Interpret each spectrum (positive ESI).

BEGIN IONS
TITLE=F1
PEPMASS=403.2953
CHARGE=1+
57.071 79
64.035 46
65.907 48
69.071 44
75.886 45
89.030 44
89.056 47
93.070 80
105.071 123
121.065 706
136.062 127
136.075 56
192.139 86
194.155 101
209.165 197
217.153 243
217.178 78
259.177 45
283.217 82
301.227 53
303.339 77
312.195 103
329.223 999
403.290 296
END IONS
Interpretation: Tentative composition C24H39N2O3+. RT = 233 s.
Peaks:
- m/z 57.071 C4H9+
- m/z 69.071 C5H9+
- m/z 93.070 C7H9+
- m/z 105.071 C8H9+
- m/z 121.065 C8H9O+
- m/z 192.139 C12H18NO+
- m/z 194.155 C12H20NO+
- m/z 209.165 C12H21N2O+
- m/z 283.217 C19H27N2+
- m/z 301.227 C19H29N2O+
- m/z 329.223 C20H29N2O2+ (loss of C4H10O)

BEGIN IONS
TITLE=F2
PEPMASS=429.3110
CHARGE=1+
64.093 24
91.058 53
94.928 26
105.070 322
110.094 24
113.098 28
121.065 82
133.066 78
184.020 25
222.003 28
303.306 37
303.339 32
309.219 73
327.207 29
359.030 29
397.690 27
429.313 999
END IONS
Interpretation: Tentative composition C26H41N2O3+. RT = 217 s.
Peaks:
- m/z 105.070 C8H9+
- m/z 121.065 C8H9O+
- m/z 133.066 C9H9O+
- m/z 303.306 C22H39+
- m/z 309.219 C17H29N2O3+
- m/z 327.207 C20H27N2O2+
- m/z 429.313 precursor

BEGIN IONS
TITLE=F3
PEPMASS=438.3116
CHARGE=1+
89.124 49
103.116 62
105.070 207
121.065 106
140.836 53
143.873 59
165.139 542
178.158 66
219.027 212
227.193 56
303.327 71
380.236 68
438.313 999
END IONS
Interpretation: Likely formula C27H39N3O2 ([M+H]+, ion C27H40N3O2+). RT = 235 s.
Peaks:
- m/z 105.070 C8H9+
- m/z 121.065 C8H9O+
- m/z 165.139 C10H17N2+
- m/z 438.313 precursor

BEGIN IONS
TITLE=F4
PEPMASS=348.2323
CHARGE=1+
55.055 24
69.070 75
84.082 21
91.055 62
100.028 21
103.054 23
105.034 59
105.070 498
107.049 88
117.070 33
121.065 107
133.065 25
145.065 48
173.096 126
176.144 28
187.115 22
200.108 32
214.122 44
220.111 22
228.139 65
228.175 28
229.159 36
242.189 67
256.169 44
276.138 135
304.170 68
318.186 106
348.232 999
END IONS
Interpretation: Likely formula C24H29NO ([M+H]+, ion C24H30NO+). RT = 231 s.
Peaks:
- m/z 55.055 C4H7+
- m/z 69.070 C5H9+
- m/z 84.082 C5H10N+
- m/z 91.055 C7H7+
- m/z 103.054 C8H7+
- m/z 105.034 C7H5O+
- m/z 105.070 C8H9+
- m/z 107.049 C7H7O+
- m/z 117.070 C9H9+
- m/z 121.065 C8H9O+
- m/z 133.065 C9H9O+
- m/z 145.065 C10H9O+
- m/z 173.096 C12H13O+
- m/z 176.144 C12H18N+
- m/z 200.108 C13H14NO+
- m/z 214.122 C14H16NO+
- m/z 228.139 C15H18NO+
- m/z 228.175 C16H22N+
- m/z 229.159 C16H21O+
- m/z 256.169 C17H22NO+ (loss of C7H8)
- m/z 276.138 C19H18NO+ (loss of C5H12)
- m/z 304.170 C21H22NO+ (loss of C3H8)
- m/z 318.186 C22H24NO+ (loss of C2H6)
- m/z 348.232 precursor

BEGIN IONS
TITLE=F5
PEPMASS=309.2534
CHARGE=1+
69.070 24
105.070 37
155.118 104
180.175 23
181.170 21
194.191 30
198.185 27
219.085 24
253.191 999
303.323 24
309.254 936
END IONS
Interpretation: Likely formula C18H32N2O2 ([M+H]+, ion C18H33N2O2+). RT = 232 s.
Chance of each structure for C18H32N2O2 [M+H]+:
- CCCC12CN3CC(C)(CN(C1)C31CCOC(C)(C)C1)C2O (0.11)
- other (0.89)
Peaks:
- m/z 155.118 C8H15N2O+
- m/z 253.191 C14H25N2O2+ (loss of C4H8)
- m/z 309.254 precursor

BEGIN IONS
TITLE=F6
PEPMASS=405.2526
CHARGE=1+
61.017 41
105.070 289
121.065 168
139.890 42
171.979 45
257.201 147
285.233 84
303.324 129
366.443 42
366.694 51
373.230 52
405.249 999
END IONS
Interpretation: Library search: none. No formula scored well. By mass alone: 121.065 C8H9O+, 105.070 C8H9+. RT = 247 s

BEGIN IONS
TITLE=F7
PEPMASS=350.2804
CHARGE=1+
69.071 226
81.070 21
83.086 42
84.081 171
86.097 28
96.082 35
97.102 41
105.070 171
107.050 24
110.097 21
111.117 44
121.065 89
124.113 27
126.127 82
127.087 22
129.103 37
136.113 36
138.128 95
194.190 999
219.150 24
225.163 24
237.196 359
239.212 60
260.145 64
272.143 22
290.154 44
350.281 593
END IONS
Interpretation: Likely formula C20H35N3O2 ([M+H]+, ion C20H36N3O2+). RT = 230 s.
Peaks:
- m/z 69.071 C5H9+
- m/z 83.086 C6H11+
- m/z 84.081 C5H10N+
- m/z 97.102 C7H13+
- m/z 105.070 C8H9+
- m/z 111.117 C8H15+
- m/z 121.065 C8H9O+
- m/z 126.127 C8H16N+
- m/z 138.128 C9H16N+
- m/z 194.190 C13H24N+
- m/z 237.196 C14H25N2O+
- m/z 239.212 C14H27N2O+
- m/z 350.281 precursor

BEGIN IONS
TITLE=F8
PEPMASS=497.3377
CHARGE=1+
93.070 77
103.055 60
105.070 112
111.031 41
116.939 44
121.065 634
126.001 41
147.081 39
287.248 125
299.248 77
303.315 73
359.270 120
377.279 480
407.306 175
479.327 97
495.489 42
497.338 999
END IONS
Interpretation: Tentative composition C30H45N2O4+. RT = 234 s.
Peaks:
- m/z 93.070 C7H9+
- m/z 103.055 C8H7+
- m/z 105.070 C8H9+
- m/z 121.065 C8H9O+
- m/z 147.081 C10H11O+
- m/z 287.248 C19H31N2+
- m/z 359.270 C22H35N2O2+
- m/z 407.306 C27H39N2O+ (loss of C3H6O3)
- m/z 479.327 C30H43N2O3+ (loss of H2O)
- m/z 497.338 precursor

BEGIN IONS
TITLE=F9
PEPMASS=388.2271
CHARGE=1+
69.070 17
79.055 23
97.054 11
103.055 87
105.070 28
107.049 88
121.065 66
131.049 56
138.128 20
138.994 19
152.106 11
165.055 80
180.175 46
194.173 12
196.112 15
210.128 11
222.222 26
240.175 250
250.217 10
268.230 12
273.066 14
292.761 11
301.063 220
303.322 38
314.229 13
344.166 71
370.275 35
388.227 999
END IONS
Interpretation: Tentative composition C26H30NO2+. RT = 244 s.
Peaks:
- m/z 69.070 C5H9+
- m/z 79.055 C6H7+
- m/z 103.055 C8H7+
- m/z 105.070 C8H9+
- m/z 107.049 C7H7O+
- m/z 121.065 C8H9O+
- m/z 131.049 C9H7O+
- m/z 138.128 C9H16N+
- m/z 180.175 C12H22N+
- m/z 196.112 C14H14N+
- m/z 210.128 C15H16N+
- m/z 240.175 C17H22N+
- m/z 344.166 C23H22NO2+ (loss of C3H8)
- m/z 388.227 precursor

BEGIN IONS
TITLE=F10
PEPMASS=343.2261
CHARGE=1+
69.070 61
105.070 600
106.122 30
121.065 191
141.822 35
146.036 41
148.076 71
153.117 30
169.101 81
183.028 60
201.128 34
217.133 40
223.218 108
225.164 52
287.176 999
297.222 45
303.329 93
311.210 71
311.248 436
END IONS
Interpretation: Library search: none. No formula scored well. By mass alone: 169.101 C13H13+, 121.065 C8H9O+, 105.070 C8H9+, 69.070 C5H9+. RT = 247 s

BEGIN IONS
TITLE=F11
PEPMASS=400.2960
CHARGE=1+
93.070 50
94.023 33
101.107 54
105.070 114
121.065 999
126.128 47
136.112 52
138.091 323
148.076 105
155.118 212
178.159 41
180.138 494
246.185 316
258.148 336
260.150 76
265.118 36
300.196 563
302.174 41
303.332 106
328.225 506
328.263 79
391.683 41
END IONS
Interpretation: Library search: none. No formula scored well. By mass alone: 155.118 C8H15N2O+, 138.091 C8H12NO+, 136.112 C9H14N+, 121.065 C8H9O+, 105.070 C8H9+, 101.107 C5H13N2+. RT = 218 s

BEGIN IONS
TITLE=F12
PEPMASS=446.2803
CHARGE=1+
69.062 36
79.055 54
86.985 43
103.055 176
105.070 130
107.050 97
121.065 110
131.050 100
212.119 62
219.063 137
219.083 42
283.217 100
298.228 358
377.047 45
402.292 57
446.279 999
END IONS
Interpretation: Tentative composition C28H36N3O2+. RT = 220 s.
Peaks:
- m/z 79.055 C6H7+
- m/z 103.055 C8H7+
- m/z 105.070 C8H9+
- m/z 107.050 C7H7O+
- m/z 121.065 C8H9O+
- m/z 131.050 C9H7O+
- m/z 212.119 C13H14N3+
- m/z 283.217 C19H27N2+
- m/z 298.228 C19H28N3+
- m/z 402.292 C27H36N3+ (loss of CO2)
- m/z 446.279 precursor

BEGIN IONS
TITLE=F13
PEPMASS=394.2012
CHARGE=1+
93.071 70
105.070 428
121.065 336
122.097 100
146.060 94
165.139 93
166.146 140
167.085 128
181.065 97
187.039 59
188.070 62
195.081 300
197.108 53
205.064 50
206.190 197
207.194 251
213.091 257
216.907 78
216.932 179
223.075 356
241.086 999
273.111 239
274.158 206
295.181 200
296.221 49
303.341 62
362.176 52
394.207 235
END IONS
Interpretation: Tentative composition C24H28NO4+. RT = 237 s.
Peaks:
- m/z 93.071 C7H9+
- m/z 105.070 C8H9+
- m/z 121.065 C8H9O+
- m/z 122.097 C8H12N+
- m/z 146.060 C9H8NO+
- m/z 167.085 C13H11+
- m/z 181.065 C13H9O+
- m/z 187.039 C11H7O3+
- m/z 188.070 C11H10NO2+
- m/z 195.081 C14H11O+
- m/z 205.064 C15H9O+
- m/z 213.091 C14H13O2+
- m/z 223.075 C15H11O2+
- m/z 241.086 C15H13O3+
- m/z 362.176 C23H24NO3+ (loss of CH4O)
- m/z 394.207 precursor

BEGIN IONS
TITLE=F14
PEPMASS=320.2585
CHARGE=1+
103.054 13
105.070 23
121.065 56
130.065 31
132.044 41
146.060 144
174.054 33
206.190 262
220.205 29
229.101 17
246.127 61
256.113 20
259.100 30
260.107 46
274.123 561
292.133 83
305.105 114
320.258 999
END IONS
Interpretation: Likely formula C20H33NO2 ([M+H]+, ion C20H34NO2+). RT = 225 s

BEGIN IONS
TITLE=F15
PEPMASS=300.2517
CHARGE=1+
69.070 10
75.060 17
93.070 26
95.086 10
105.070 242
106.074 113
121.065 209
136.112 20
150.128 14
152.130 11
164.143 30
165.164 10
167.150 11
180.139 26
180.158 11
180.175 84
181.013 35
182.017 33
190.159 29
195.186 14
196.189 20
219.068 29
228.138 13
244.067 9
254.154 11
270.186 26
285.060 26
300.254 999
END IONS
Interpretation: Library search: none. No formula scored well. By mass alone: 93.070 C7H9+. RT = 240 s

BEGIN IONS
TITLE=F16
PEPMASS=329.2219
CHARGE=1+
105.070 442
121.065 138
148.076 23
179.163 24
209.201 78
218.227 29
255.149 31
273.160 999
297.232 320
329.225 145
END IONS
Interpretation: Tentative composition C20H29N2O2+. RT = 233 s.
Peaks:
- m/z 105.070 C8H9+
- m/z 121.065 C8H9O+
- m/z 273.160 C16H21N2O2+ (loss of C4H8)
- m/z 329.225 precursor

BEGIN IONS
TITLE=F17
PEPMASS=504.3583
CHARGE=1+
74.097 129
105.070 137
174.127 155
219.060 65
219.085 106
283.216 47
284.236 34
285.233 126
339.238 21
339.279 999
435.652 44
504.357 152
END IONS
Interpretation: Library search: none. No formula scored well. By mass alone: 105.070 C8H9+, 74.097 C4H12N+. RT = 217 s

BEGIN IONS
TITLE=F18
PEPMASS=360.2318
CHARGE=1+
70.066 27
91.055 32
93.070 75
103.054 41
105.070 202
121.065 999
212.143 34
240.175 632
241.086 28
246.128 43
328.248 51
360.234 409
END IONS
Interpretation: Tentative composition C25H30NO+. RT = 221 s.
Peaks:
- m/z 93.070 C7H9+
- m/z 103.054 C8H7+
- m/z 105.070 C8H9+
- m/z 121.065 C8H9O+
- m/z 240.175 C17H22N+
- m/z 246.128 C18H16N+
- m/z 360.234 precursor

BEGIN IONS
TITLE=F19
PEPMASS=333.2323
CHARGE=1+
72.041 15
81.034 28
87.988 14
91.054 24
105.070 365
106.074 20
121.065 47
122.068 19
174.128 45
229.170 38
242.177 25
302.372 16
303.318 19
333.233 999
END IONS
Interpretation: Likely formula C23H28N2 ([M+H]+, ion C23H29N2+). RT = 241 s.
Peaks:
- m/z 91.054 C7H7+
- m/z 105.070 C8H9+
- m/z 174.128 C12H16N+
- m/z 229.170 C15H21N2+
- m/z 333.233 precursor

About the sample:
Sample origin: Staphylococcus
Acquired on: Q Exactive HF
Preparation in this study: Butanol extraction of culture supernatant; LC-MS/MS on Q Exactive HF.
Medium: BHI
Data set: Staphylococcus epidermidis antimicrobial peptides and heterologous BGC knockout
